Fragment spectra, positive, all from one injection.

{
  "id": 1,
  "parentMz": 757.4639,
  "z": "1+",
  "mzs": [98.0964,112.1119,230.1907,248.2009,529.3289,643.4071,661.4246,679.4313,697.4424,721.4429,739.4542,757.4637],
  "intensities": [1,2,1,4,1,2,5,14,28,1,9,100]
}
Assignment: C42H65N2O10+; most likely C42H64N2O10 as [M+H]+. No structure assigned. Confidence 0.74. tR 9.4 min.
Chance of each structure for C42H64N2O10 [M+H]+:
0.05 CNCCNCC1(O)C2OC(=O)C=C2C2C(CC3(O)C2(C)CCC2C3(O)CC3CC(C(C)C4CCCC4)CCC4C(O)CCC2(C=O)C34OC(C)=O)C1O (in silico)
0.03 CNCCNCC1(O)C2OC(=O)C=C2C2C(CC3(OC(C)=O)C2(C)CCC2C3(O)CC3CC(C(C)C4CCCC4)CCC4C(O)CCC2(C=O)C34O)C1O (in silico)
0.03 CNCCNCC1(O)C2OC(=O)C=C2C2C(CC3(O)C2(C)CCC2C3(O)CC3CC(C(C)C4CCCC4)CCC4C(OC(C)=O)CCC2(C=O)C34O)C1O (in silico)
0.89 none of these
Peaks:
757.4637 = C42H65N2O10+ (precursor)
739.4542 = C42H63N2O9+
697.4424 = C40H61N2O8+
679.4313 = C40H59N2O7+
248.2009 = C16H26NO+
112.1119 = C7H14N+

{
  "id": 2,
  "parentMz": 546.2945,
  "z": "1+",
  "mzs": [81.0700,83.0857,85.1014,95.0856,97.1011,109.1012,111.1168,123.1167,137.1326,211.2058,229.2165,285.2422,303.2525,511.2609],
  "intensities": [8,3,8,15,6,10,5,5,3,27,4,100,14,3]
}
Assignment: Tentatively the lipid SQMG 14:0 (C23H44O11S, [M+NH4]+). Confidence 0.67. tR 9.7 min.
Peaks:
303.2525 = C17H35O4+
285.2422 = C17H33O3+
229.2165 = C14H29O2+
211.2058 = C14H27O+
123.1167 = C9H15+
111.1168 = C8H15+
109.1012 = C8H13+
97.1011 = C7H13+
95.0856 = C7H11+
85.1014 = C6H13+
81.0700 = C6H9+

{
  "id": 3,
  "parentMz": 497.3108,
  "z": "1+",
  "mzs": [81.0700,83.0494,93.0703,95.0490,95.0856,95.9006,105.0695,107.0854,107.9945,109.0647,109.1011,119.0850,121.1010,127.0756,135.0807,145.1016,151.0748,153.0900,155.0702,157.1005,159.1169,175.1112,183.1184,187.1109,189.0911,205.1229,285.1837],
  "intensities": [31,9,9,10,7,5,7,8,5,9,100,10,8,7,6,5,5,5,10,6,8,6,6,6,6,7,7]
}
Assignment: C27H45O8+; most likely C27H44O8 as [M+H]+. No structure assigned. Confidence 0.81. tR 9.7 min.
Peaks:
205.1229 = C13H17O2+
189.0911 = C12H13O2+
187.1109 = C13H15O+
175.1112 = C12H15O+
159.1169 = C12H15+
157.1005 = C12H13+
155.0702 = C8H11O3+
153.0900 = C9H13O2+
151.0748 = C9H11O2+
145.1016 = C11H13+
135.0807 = C9H11O+
127.0756 = C7H11O2+
121.1010 = C9H13+
119.0850 = C9H11+
109.1011 = C8H13+
109.0647 = C7H9O+
107.0854 = C8H11+
105.0695 = C8H9+
95.0856 = C7H11+
95.0490 = C6H7O+
93.0703 = C7H9+
83.0494 = C5H7O+
81.0700 = C6H9+

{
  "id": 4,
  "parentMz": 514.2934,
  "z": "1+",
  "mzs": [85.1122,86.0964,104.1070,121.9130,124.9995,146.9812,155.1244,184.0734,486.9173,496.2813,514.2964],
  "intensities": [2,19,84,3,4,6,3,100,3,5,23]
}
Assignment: Probably LPC 18:5, C26H44NO7P, as [M+H]+. Confidence 0.74. tR 9.4 min.
Peaks:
514.2964 = C26H45NO7P+ (precursor)
496.2813 = C26H43NO6P+
184.0734 = C5H15NO4P+
124.9995 = C2H6O4P+
104.1070 = C5H14NO+
86.0964 = C5H12N+

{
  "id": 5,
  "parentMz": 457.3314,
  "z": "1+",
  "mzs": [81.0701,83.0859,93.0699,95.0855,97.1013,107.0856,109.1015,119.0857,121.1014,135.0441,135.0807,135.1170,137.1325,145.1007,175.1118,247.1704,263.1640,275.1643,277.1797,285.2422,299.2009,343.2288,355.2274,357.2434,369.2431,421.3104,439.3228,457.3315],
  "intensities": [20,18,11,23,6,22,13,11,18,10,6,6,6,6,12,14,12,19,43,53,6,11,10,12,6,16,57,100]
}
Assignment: Ion formula C29H45O4+; adduct and structure open. Confidence 0.97. tR 9.7 min.
Chance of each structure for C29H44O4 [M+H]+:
0.19 C=C(CCC(C)C1CCC2C3=C(C(=O)C(O)C21C)C1(C)CCC(O)C(C)C1CC3=O)C(C)C
0.06 CC(C)=CCCC1=C2C(CC3(C)C2CC(O)C2C4(C)CCC(O)C(C)C4CCC23C)OC1=O
0.04 C=C(CCC1(C)OC2OCCC1C21CCC2C3(C)CCC(=O)CC3CC3OC32C1C)C(C)C
0.71 none of these
Peaks:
457.3315 = C29H45O4+ (precursor)
421.3104 = C29H41O2+
369.2431 = C24H33O3+
357.2434 = C23H33O3+
355.2274 = C23H31O3+
299.2009 = C20H27O2+
285.2422 = C17H33O3+
277.1797 = C17H25O3+
275.1643 = C17H23O3+
263.1640 = C16H23O3+
175.1118 = C12H15O+
145.1007 = C11H13+
137.1325 = C10H17+
135.1170 = C10H15+
135.0807 = C9H11O+
135.0441 = C8H7O2+
121.1014 = C9H13+
119.0857 = C9H11+
109.1015 = C8H13+
107.0856 = C8H11+
97.1013 = C7H13+
95.0855 = C7H11+
93.0699 = C7H9+
83.0859 = C6H11+
81.0701 = C6H9+

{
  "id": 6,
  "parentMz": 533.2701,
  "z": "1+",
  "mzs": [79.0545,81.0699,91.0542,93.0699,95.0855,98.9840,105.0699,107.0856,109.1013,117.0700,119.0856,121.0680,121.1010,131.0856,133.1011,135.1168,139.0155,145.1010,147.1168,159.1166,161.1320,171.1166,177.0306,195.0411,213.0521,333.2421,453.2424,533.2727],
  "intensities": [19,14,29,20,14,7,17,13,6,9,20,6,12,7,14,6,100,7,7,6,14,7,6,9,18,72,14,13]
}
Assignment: Fragments with one fitting formula: 171.1166 C13H15+, 161.1320 C12H17+, 159.1166 C12H15+, 147.1168 C11H15+, 145.1010 C11H13+, 135.1168 C10H15+, 133.1011 C10H13+, 131.0856 C10H11+, 121.1010 C9H13+, 119.0856 C9H11+, 117.0700 C9H9+, 109.1013 C8H13+, 107.0856 C8H11+, 105.0699 C8H9+, 95.0855 C7H11+, 93.0699 C7H9+, 91.0542 C7H7+, 81.0699 C6H9+, 79.0545 C6H7+. Ranked ion formulas (unconfirmed): C26H46O7PS+ (score 0.11, explains 97%). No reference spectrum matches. tR 9.5 min.

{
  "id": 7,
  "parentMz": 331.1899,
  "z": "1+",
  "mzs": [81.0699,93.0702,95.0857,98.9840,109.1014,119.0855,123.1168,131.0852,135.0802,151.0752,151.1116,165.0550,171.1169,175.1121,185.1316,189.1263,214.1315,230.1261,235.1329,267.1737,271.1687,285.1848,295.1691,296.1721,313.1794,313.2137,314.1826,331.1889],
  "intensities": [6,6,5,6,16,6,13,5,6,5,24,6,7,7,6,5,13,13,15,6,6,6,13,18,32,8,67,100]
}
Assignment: Ion formula C20H27O4+; adduct and structure open. Confidence 0.99. tR 9.5 min.
Peaks:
331.1889 = C20H27O4+ (precursor)
313.1794 = C20H25O3+
295.1691 = C20H23O2+
285.1848 = C19H25O2+
271.1687 = C18H23O2+
267.1737 = C19H23O+
235.1329 = C14H19O3+
185.1316 = C14H17+
175.1121 = C12H15O+
171.1169 = C13H15+
165.0550 = C9H9O3+
151.1116 = C10H15O+
151.0752 = C9H11O2+
135.0802 = C9H11O+
131.0852 = C10H11+
123.1168 = C9H15+
119.0855 = C9H11+
109.1014 = C8H13+
95.0857 = C7H11+
93.0702 = C7H9+
81.0699 = C6H9+

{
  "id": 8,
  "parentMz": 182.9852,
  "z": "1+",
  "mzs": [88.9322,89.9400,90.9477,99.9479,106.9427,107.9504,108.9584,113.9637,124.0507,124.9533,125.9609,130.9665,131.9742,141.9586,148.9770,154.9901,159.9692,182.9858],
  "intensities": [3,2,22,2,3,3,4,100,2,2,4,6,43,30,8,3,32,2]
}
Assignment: Likely inorganic or metal-containing ion. Confidence 0.80. tR 9.5 min.

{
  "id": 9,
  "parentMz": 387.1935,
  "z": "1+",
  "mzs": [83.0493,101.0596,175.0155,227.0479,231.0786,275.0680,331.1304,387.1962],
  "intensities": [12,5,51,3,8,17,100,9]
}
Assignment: Tentative composition C21H27N2O5+. tR 9.6 min.

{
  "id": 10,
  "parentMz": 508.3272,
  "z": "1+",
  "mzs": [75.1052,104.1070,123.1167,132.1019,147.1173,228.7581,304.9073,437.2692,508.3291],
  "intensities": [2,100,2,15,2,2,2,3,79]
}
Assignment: Tentative composition C28H46NO7+. Confidence 0.52. tR 9.6 min.
Peaks:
508.3291 = C28H46NO7+ (precursor)
132.1019 = C6H14NO2+
104.1070 = C5H14NO+

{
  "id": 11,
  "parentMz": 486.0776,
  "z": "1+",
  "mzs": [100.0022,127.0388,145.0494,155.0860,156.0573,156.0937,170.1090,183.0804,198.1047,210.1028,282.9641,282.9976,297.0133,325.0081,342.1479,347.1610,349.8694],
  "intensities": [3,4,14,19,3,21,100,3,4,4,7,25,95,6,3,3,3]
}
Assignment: Neutral losses: C8H13NO5 to 282.9976. Fragments with one fitting formula: 155.0860 C12H11+, 145.0494 C6H9O4+. No formula scored well. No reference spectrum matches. tR 9.6 min.

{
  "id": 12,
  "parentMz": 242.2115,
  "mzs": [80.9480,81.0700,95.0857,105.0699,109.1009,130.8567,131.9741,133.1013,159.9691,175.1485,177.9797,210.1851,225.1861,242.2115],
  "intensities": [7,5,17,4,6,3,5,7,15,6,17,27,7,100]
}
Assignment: C14H28NO2+; most likely C14H27NO2 as [M+H]+. No structure assigned. Confidence 0.80. tR 9.4 min.
Chance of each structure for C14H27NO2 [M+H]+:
0.44 methyl (Z)-13-aminotridec-8-enoate, COC(=O)CCCCCCC=CCCCCN
0.05 methyl 2-[1-(aminomethyl)-4-tert-butylcyclohexyl]acetate, COC(=O)CC1(CN)CCC(C(C)(C)C)CC1
0.51 none of these
Peaks:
242.2115 = C14H28NO2+ (precursor)
210.1851 = C13H24NO+
175.1485 = C13H19+
133.1013 = C10H13+
109.1009 = C8H13+
105.0699 = C8H9+
95.0857 = C7H11+
81.0700 = C6H9+

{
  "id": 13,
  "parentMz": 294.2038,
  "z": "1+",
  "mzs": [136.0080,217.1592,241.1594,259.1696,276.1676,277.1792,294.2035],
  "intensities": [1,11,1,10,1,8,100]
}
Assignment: Ion formula C15H29NNaO3+; adduct and structure open. Another ion of the same compound would help confirm this. tR 8.8 min.

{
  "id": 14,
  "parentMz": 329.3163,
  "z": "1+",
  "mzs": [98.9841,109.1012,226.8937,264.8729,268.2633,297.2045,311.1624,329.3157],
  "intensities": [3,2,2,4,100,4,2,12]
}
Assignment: Tentatively N,N-dimethyl-3-(tetradecanoylamino)propan-1-amine oxide, CCCCCCCCCCCCCC(=O)NCCC[N+](C)(C)[O-] or a related isomer (C19H40N2O2, [M+H]+). Class: Fatty Acyls. Confidence 0.56. tR 9.7 min.
Chance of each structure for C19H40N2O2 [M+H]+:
0.56 N,N-dimethyl-3-(tetradecanoylamino)propan-1-amine oxide, CCCCCCCCCCCCCC(=O)NCCC[N+](C)(C)[O-]
0.44 none of these
Peaks:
329.3157 = C19H41N2O2+ (precursor)
268.2633 = C17H34NO+

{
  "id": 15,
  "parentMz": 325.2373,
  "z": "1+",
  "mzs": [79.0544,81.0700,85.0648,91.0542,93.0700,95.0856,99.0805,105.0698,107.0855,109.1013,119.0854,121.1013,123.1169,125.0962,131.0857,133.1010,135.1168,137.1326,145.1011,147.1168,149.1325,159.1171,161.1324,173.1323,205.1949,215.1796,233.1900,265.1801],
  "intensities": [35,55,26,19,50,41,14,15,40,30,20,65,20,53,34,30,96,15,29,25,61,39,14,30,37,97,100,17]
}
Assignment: Probably MG 16:3, C19H32O4, as [M+H]+. Confidence 0.87. tR 9.6 min.
Peaks:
265.1801 = C16H25O3+
233.1900 = C16H25O+
215.1796 = C16H23+
205.1949 = C15H25+
173.1323 = C13H17+
161.1324 = C12H17+
159.1171 = C12H15+
149.1325 = C11H17+
147.1168 = C11H15+
145.1011 = C11H13+
137.1326 = C10H17+
135.1168 = C10H15+
133.1010 = C10H13+
131.0857 = C10H11+
125.0962 = C8H13O+
123.1169 = C9H15+
121.1013 = C9H13+
119.0854 = C9H11+
109.1013 = C8H13+
107.0855 = C8H11+
105.0698 = C8H9+
99.0805 = C6H11O+
95.0856 = C7H11+
93.0700 = C7H9+
91.0542 = C7H7+
85.0648 = C5H9O+
81.0700 = C6H9+
79.0544 = C6H7+

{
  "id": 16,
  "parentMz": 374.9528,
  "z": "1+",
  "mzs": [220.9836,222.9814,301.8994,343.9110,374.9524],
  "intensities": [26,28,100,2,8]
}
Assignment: Ranked ion formulas (unconfirmed): C16H9BrClN2O2+ (score 0.83, explains 95%). The first would be C16H8BrClN2O2 as [M+H]+. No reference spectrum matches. tR 8.9 min.

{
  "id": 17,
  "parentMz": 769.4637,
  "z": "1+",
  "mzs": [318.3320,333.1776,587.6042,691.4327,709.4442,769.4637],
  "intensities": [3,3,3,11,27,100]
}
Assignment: Tentative composition C46H66NaO8+. A better scan would help confirm this. Confidence 0.82. tR 8.9 min.
Peaks:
769.4637 = C46H66NaO8+ (precursor)
709.4442 = C44H62NaO6+
691.4327 = C44H60NaO5+

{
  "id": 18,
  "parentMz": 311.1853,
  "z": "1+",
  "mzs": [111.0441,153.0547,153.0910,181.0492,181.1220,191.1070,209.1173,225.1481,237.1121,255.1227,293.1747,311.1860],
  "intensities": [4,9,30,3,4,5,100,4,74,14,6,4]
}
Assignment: C17H27O5+; most likely C17H26O5 as [M+H]+. No structure assigned. Confidence 0.83. tR 9.2 min.
Peaks:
311.1860 = C17H27O5+ (precursor)
293.1747 = C17H25O4+
255.1227 = C13H19O5+
237.1121 = C13H17O4+
225.1481 = C13H21O3+
209.1173 = C12H17O3+
191.1070 = C12H15O2+
153.0910 = C9H13O2+
153.0547 = C8H9O3+

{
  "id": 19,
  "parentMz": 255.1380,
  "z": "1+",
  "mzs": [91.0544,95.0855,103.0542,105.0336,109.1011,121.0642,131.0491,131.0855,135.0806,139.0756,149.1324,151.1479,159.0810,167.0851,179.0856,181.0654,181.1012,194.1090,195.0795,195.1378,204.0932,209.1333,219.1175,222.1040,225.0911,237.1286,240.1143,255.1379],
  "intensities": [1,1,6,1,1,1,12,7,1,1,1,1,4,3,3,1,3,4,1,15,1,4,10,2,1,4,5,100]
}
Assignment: Ion formula C17H19O2+; adduct and structure open. Confidence 1.00. tR 8.8 min.
Peaks:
255.1379 = C17H19O2+ (precursor)
240.1143 = C16H16O2+•
225.0911 = C15H13O2+
222.1040 = C16H14O+•
219.1175 = C17H15+
209.1333 = C16H17+
195.0795 = C14H11O+
194.1090 = C15H14+•
181.1012 = C14H13+
181.0654 = C13H9O+
179.0856 = C14H11+
167.0851 = C13H11+
159.0810 = C11H11O+
139.0756 = C8H11O2+
135.0806 = C9H11O+
131.0855 = C10H11+
131.0491 = C9H7O+
121.0642 = C8H9O+
109.1011 = C8H13+
105.0336 = C7H5O+
103.0542 = C8H7+
95.0855 = C7H11+
91.0544 = C7H7+

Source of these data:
Source given for the study: environmental samples
Acquired on: Q Exactive
Method: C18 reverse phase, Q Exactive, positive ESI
Extract: solid phase extraction (PPL), methanol
Material: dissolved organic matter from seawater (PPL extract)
Project: Lab ETNP 2017 and 2018
Repository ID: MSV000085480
